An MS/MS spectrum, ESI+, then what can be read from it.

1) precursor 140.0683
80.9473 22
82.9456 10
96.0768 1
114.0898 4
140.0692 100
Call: Ion formula C5H11NNaO2+; adduct and structure open. This ion alone may not settle the call. RT = 0.3 min

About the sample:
Organism: Mus musculus
MS platform: Bruker impact HD (Q-TOF)
Preparation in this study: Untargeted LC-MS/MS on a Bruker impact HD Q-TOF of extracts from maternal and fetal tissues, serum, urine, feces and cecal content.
Run details: material: serum; time: embryonic day 17.5
Project: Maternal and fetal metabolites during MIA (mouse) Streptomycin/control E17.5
Tags: microbiome, fetomaternal, pregnancy, antibiotics
